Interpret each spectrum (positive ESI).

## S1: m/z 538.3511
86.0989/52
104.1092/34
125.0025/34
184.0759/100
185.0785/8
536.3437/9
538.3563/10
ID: C26H53NO8P+; most likely C26H52NO8P as [M+H]+. No structure assigned. A better scan would help confirm this. Eluted at 3.2 min.
Peaks:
184.0759 = C12H10NO+
538.3563 = precursor

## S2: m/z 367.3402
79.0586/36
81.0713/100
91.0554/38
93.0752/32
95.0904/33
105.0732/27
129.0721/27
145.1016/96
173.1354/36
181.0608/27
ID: Ion formula C27H43+; adduct and structure open. A better scan would help confirm this. Much of the strong signal is not assigned to this ion. Eluted at 4.3 min.

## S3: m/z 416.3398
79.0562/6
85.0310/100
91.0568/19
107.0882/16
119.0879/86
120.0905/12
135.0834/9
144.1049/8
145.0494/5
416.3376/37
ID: Ion formula probably C23H46NO5+. A better scan would help confirm this. Much of the strong signal is not assigned to this ion. Eluted at 3.2 min.

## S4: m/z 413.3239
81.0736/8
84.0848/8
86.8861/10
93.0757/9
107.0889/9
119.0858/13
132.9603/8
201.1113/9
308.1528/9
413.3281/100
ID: Ion formula probably C22H46NaO5+. This ion alone may not settle the call. Eluted at 4.1 min.

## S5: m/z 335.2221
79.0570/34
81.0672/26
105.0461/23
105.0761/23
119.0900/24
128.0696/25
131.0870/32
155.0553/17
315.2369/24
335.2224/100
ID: Ion formula probably C20H31O4+. Much of the strong signal is not assigned to this ion. Eluted at 3.3 min.

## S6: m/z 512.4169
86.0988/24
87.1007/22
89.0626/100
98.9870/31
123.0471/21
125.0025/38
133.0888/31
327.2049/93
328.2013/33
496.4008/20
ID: Ion formula probably C26H58NO8+. Much of the strong signal is not assigned to this ion. Eluted at 3.8 min.

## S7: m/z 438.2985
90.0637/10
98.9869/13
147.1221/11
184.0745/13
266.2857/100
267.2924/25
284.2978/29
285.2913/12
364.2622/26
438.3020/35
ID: Ion formula probably C23H45KNO4+. This ion alone may not settle the call. Eluted at 3.5 min.
Peaks:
266.2857 = C18H36N+
284.2978 = C18H38NO+
364.2622 = C20H39KNO2+ (C3H6O2 lost)
438.3020 = precursor

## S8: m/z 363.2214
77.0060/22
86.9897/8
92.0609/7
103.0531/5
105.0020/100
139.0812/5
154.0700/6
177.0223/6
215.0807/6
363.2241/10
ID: C18H35O5S+; most likely C18H34O5S as [M+H]+. No structure assigned. Class: Carboxylic acids and derivatives. A better scan would help confirm this. Eluted at 3.6 min.
Peaks:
77.0060 = C2H5OS+
86.9897 = C3H3OS+
103.0531 = C8H7+
105.0020 = C3H5O2S+
177.0223 = C6H9O4S+
363.2241 = precursor

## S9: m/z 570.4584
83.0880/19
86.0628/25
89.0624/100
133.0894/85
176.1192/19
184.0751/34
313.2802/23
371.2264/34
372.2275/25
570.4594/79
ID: Not annotated. Eluted at 3.9 min.

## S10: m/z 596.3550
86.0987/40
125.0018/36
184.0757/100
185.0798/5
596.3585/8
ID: Probably PC 20:1;O2, C28H54NO10P, as [M+H]+. Eluted at 3.5 min.
Peaks:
184.0757 = C12H10NO+
596.3585 = precursor

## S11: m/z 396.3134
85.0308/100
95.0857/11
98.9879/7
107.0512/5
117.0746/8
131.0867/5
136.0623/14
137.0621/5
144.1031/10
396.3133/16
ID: Ion formula C23H42NO4+; adduct and structure open. A better scan would help confirm this. Much of the strong signal is not assigned to this ion. Eluted at 3.2 min.

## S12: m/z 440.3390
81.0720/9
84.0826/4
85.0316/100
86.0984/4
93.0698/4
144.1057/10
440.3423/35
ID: Ion formula C25H46NO5+; adduct and structure open. A better scan would help confirm this. Much of the strong signal is not assigned to this ion. Eluted at 3.2 min.

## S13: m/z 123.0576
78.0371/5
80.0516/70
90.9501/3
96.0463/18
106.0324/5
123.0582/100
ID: Ion formula probably C4H12O2P+. May be an in-source fragment. Eluted at 3.5 min.

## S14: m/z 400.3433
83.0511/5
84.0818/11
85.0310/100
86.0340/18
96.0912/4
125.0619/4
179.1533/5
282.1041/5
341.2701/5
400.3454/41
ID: Ion formula C23H46NO4+; adduct and structure open. Much of the strong signal is not assigned to this ion. Eluted at 3.5 min.

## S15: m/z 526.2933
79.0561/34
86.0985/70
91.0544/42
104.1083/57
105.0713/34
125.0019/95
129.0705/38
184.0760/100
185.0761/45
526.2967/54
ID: Ion formula C27H45NO7P+; adduct and structure open. A better scan would help confirm this. Eluted at 3.4 min.
Peaks:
91.0544 = C7H7+
104.1083 = C5H14NO+
105.0713 = C8H9+
129.0705 = C10H9+
184.0760 = C12H10NO+
526.2967 = precursor

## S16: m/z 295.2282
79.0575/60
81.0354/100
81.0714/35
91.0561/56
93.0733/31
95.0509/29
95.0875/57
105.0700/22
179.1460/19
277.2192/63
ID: Ion formula C18H31O3+; adduct and structure open. Much of the strong signal is not assigned to this ion. Eluted at 3.7 min.

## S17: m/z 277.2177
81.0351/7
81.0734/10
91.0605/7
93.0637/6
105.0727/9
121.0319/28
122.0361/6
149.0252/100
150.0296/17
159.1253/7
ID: Ion formula C18H29O2+; adduct and structure open. A better scan would help confirm this. Much of the strong signal is not assigned to this ion. Eluted at 3.7 min.

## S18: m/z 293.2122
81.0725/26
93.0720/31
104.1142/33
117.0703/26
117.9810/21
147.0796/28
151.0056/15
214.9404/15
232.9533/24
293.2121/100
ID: Ion formula C18H29O3+; adduct and structure open. A better scan would help confirm this. Much of the strong signal is not assigned to this ion. Eluted at 3.5 min.

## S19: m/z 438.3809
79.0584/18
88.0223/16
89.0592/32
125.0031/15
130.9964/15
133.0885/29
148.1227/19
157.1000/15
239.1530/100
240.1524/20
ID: Ion formula C23H52NO6+; adduct and structure open. A better scan would help confirm this. Eluted at 4.0 min.

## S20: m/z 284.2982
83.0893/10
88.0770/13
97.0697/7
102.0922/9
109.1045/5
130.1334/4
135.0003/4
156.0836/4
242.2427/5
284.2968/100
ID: Ion formula C18H38NO+; adduct and structure open. A better scan would help confirm this. Eluted at 4.3 min.

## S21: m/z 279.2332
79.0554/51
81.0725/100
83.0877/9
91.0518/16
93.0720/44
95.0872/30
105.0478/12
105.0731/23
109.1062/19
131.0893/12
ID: Ion formula C18H31O2+; adduct and structure open. A better scan would help confirm this. Much of the strong signal is not assigned to this ion. Eluted at 3.6 min.

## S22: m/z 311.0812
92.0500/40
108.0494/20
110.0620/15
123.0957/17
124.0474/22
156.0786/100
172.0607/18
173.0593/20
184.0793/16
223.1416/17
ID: [M+H]+ of C12H14N4O4S; best candidate, uncertain: Sulfadimethoxine, COc1cc(NS(=O)(=O)c2ccc(N)cc2)nc(OC)n1. Class: Benzene and substituted derivatives. Eluted at 4.0 min.
Structure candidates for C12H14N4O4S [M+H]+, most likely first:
Sulfadimethoxine, COc1cc(NS(=O)(=O)c2ccc(N)cc2)nc(OC)n1: 58%
sulphamoprine, COc1cc(OC)nc(NS(=O)(=O)c2ccc(N)cc2)n1: 10%
Sulfadoxine, COc1ncnc(NS(=O)(=O)c2ccc(N)cc2)c1OC: 7%
none of these: 25%
Peaks:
92.0500 = C6H6N+
108.0494 = C3H10NOS+
172.0607 = C7H10NO4+
184.0793 = C9H14NOS+

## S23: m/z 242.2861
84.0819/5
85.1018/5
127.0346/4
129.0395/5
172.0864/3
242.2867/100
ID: Ion formula probably C16H36N+. Eluted at 3.4 min.

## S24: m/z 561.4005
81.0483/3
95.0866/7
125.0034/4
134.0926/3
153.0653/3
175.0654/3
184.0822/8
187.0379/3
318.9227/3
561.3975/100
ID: Low-mass fragments fit 95.0866 C7H11+. Eluted at 3.8 min.

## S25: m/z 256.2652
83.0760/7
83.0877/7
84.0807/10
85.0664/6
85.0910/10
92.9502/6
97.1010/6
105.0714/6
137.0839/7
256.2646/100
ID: Ion formula C16H34NO+; adduct and structure open. A better scan would help confirm this. Eluted at 4.3 min.

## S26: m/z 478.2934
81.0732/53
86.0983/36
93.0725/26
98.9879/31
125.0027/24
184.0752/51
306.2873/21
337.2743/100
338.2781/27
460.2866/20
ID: Ion formula probably C23H45NO7P+. Class: Glycerophospholipids. Eluted at 3.4 min.
Peaks:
337.2743 = C21H37O3+
460.2866 = C23H43NO6P+ (H2O lost)

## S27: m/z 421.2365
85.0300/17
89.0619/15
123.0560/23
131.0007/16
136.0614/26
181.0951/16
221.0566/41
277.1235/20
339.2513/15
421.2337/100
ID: Low-mass fragments fit 85.0300 C4H5O2+. Eluted at 3.7 min.

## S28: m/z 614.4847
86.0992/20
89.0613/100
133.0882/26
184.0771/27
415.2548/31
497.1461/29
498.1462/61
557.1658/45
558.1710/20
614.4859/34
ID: Ion formula probably C31H68NO10+. Much of the strong signal is not assigned to this ion. Eluted at 3.9 min.

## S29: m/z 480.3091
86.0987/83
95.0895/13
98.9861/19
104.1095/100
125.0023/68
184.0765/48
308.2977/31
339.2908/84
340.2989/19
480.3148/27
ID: Ion formula C23H47NO7P+; adduct and structure open. Class: Glycerophospholipids. Eluted at 3.5 min.
Peaks:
184.0765 = C12H10NO+
308.2977 = C20H38NO+
339.2908 = C21H39O3+

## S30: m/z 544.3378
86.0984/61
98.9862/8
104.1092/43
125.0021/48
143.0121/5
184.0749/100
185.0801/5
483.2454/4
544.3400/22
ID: Tentatively the lipid LPC 20:4 (C28H50NO7P, [M+H]+). Eluted at 3.4 min.

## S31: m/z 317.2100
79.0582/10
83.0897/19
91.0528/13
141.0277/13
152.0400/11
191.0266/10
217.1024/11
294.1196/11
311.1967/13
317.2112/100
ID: Ion formula probably C20H29O3+. A better scan would help confirm this. Eluted at 3.6 min.

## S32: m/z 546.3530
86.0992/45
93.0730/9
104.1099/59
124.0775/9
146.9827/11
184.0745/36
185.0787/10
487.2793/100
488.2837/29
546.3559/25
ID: Probably LPC 18:0, C26H54NO7P, as [M+Na]+. Eluted at 3.7 min.
Peaks:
487.2793 = C23H45NaO7P+ (C3H9N lost)
546.3559 = precursor

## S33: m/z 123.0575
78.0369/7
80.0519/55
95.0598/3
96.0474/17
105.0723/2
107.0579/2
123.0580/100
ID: Mass differences fit HCN to 96.0474, HNCO to 80.0519, CH3NO to 78.0369. Eluted at 4.2 min.

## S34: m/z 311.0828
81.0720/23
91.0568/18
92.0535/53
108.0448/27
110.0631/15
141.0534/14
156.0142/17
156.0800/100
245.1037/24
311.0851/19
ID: [M+H]+ of C12H14N4O4S, probably Sulfadimethoxine, COc1cc(NS(=O)(=O)c2ccc(N)cc2)nc(OC)n1. Class: Benzene and substituted derivatives. Eluted at 3.2 min.
Structure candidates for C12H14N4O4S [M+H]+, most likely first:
Sulfadimethoxine, COc1cc(NS(=O)(=O)c2ccc(N)cc2)nc(OC)n1: 81%
Sulfadoxine, COc1ncnc(NS(=O)(=O)c2ccc(N)cc2)c1OC: 11%
sulphamoprine, COc1cc(OC)nc(NS(=O)(=O)c2ccc(N)cc2)n1: 6%
none of these: 2%
Peaks:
91.0568 = C4H11S+
92.0535 = C3H10NS+
108.0448 = C6H6NO+
156.0800 = C11H10N+
245.1037 = C12H13N4O2+ (H2O2S lost)

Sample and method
Species: Mus musculus
MS platform: maXis
Study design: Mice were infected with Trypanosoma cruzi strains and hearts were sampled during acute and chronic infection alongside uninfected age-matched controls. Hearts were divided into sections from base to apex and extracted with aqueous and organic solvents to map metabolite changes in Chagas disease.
Material: heart tissue
Health: uninfected control
Data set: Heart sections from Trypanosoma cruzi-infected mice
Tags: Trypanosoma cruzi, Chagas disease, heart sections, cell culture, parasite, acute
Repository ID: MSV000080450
